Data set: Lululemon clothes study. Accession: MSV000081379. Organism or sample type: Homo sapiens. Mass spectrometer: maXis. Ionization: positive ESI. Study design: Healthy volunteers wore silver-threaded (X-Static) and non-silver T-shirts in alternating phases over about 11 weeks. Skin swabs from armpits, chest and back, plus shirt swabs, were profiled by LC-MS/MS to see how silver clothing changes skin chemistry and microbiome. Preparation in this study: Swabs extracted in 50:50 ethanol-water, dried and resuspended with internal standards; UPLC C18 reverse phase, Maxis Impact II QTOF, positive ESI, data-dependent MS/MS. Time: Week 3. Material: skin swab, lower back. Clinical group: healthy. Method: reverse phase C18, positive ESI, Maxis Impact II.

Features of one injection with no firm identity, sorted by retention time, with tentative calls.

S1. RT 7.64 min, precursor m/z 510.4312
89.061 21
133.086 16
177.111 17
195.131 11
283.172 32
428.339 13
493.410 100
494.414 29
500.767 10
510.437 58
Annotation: Tentative composition C27H60NO7+. This ion alone may not settle the call. (p = 0.71).
Annotated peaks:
493.410 C27H57O7+ loss of NH3
510.437 C27H60NO7+ precursor

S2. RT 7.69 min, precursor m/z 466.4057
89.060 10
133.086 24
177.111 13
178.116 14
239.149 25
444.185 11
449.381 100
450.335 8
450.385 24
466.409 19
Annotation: Tentative composition C25H56NO6+. This ion alone may not settle the call. (p = 0.71).
Annotated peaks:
239.149 C10H23O6+
449.381 C25H53O6+ loss of NH3
466.409 C25H56NO6+ precursor

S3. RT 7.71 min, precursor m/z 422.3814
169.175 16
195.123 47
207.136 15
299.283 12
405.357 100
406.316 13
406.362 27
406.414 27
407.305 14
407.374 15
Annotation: Tentative composition C23H52NO5+. This scan alone may not settle the call. (p = 0.73).
Ranked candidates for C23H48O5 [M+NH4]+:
29% 2-[2-[2-(2-pentadecoxyethoxy)ethoxy]ethoxy]ethanol, CCCCCCCCCCCCCCCOCCOCCOCCOCCO
71% other
Annotated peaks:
195.123 C8H19O5+
405.357 C23H49O5+ loss of NH3

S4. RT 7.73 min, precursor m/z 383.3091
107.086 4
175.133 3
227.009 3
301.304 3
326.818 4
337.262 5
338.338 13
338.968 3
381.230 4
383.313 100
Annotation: Tentative composition C21H44NaO4+. This ion alone may not settle the call.

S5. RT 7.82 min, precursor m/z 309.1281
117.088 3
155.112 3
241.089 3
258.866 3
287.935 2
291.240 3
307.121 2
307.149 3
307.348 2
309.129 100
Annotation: Tentative composition C14H22NaO6+. This ion alone may not settle the call.

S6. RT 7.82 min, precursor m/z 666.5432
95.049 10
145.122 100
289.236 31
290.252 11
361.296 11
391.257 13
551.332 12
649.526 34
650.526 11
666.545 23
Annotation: Tentative composition C36H76NO9+. This scan alone may not settle the call. (p = 0.69).
Ranked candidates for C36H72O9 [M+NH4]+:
30% 1,6,11,16,21,26,31,36,41-nonaoxacyclopentatetracontane, C1CCOCCCCOCCCCOCCCCOCCCCOCCCCOCCCCOCCCCOCCCCOC1
70% other
Annotated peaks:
95.049 C6H7O+
145.122 C8H17O2+
289.236 C16H33O4+
361.296 C20H41O5+
649.526 C36H73O9+ loss of NH3
650.526 C35H72NO9+ loss of CH4
666.545 C36H76NO9+ precursor

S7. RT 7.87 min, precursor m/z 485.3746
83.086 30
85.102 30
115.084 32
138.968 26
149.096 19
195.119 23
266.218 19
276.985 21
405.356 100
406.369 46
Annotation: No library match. Formula: undetermined. By mass alone: 85.102 C6H13+, 83.086 C6H11+.

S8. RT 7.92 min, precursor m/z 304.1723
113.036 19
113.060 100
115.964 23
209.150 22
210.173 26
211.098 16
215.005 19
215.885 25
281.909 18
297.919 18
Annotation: Tentative composition C14H26NO6+. This scan alone may not settle the call. Much of the strong signal is not assigned to this ion.

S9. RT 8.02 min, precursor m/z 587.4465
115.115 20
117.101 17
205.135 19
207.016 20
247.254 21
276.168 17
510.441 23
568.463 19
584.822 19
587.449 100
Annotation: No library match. Formula: undetermined. By mass alone: 117.101 C5H13N2O+.

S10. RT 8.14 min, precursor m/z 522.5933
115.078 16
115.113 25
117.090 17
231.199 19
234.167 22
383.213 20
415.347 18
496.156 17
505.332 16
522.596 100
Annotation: Tentative composition C36H76N+. This scan alone may not settle the call. Much of the strong signal is not assigned to this ion.

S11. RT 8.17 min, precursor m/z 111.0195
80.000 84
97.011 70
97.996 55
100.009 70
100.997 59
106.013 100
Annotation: Tentative composition C2H8O3P+. This scan alone may not settle the call. Much of the strong signal is not assigned to this ion.

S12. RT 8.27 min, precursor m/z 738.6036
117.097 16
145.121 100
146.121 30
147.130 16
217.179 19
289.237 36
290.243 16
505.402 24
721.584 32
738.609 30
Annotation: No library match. Formula: undetermined. Losses from the precursor: NH3 to 721.584.

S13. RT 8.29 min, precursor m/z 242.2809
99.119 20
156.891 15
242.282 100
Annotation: Tentative composition C16H36N+. This scan alone may not settle the call.

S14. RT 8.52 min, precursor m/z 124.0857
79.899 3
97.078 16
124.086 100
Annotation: C6H10N3+; most likely C6H9N3 as [M+H]+. No structure assigned. This scan alone may not settle the call. (p = 0.88).
Ranked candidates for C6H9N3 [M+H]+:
31% 2-amino-4,6-dimethylpyrimidine, Cc1cc(C)nc(N)n1
4% 3,5-Dimethylpyrazin-2-amine, Cc1cnc(N)c(C)n1
65% other
Annotated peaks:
97.078 C5H9N2+ loss of HCN
124.086 C6H10N3+ precursor

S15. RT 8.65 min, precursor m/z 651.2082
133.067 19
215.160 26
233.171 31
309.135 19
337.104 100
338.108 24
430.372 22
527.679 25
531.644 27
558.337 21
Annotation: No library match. Formula: undetermined.

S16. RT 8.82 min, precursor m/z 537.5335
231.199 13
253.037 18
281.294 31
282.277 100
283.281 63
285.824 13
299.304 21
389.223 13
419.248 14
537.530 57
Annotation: Ion formula C34H69N2O2+; adduct and structure open. This scan alone may not settle the call.

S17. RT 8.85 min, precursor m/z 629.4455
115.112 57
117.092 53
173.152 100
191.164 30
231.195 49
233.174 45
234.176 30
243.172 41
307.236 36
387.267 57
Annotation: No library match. Formula: undetermined.

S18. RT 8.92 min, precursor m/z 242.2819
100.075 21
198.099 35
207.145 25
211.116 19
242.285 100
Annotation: Tentative composition C16H36N+. This scan alone may not settle the call.

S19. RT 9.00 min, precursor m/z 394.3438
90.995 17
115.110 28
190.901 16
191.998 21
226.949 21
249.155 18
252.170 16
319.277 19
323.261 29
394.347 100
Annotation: Tentative composition C28H44N+. This scan alone may not settle the call.

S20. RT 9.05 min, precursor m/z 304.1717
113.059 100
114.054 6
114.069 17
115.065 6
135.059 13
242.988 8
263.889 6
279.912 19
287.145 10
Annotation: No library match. Tentative formulas, best first: C13H26N3O3S+ (score 0.13, explains 73%). Losses from the precursor: NH3 to 287.145.

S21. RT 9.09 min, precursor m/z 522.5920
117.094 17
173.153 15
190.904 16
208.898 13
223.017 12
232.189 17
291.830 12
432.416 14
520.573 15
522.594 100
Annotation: Tentative composition C36H76N+. This scan alone may not settle the call. Much of the strong signal is not assigned to this ion.

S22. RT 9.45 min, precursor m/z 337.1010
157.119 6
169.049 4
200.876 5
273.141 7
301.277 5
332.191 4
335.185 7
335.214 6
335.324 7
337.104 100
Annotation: Tentative composition C18H18NaO5+. This ion alone may not settle the call.

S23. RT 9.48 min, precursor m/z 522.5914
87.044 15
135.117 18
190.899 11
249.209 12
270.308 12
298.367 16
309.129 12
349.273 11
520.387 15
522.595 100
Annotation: Tentative composition C36H76N+. This scan alone may not settle the call.

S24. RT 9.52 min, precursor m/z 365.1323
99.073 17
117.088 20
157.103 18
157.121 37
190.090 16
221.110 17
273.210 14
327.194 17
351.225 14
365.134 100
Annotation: Tentative composition C20H22NaO5+. This ion alone may not settle the call.

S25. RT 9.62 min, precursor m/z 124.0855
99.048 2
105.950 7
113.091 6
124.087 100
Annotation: Ion formula C6H10N3+; adduct and structure open. This scan alone may not settle the call.

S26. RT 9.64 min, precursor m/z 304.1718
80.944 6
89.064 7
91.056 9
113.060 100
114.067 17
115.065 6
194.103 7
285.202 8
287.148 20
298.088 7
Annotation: C14H26NO6+; most likely C14H22O6 as [M+NH4]+. No structure assigned. This scan alone may not settle the call. (p = 0.80).
Ranked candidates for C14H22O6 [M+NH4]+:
40% C=C(C)C(=O)OCCOCCOCCOC(=O)C(=C)C
3% CC=CC(=O)OCCOCCOCCOC(=O)C=CC
57% other
Annotated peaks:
91.056 C7H7+
113.060 C6H9O2+
194.103 C7H16NO5+
287.148 C14H23O6+ loss of NH3

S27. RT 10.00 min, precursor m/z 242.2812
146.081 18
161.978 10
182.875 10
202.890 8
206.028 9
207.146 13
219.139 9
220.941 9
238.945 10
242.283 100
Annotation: Tentative composition C16H36N+. This scan alone may not settle the call.
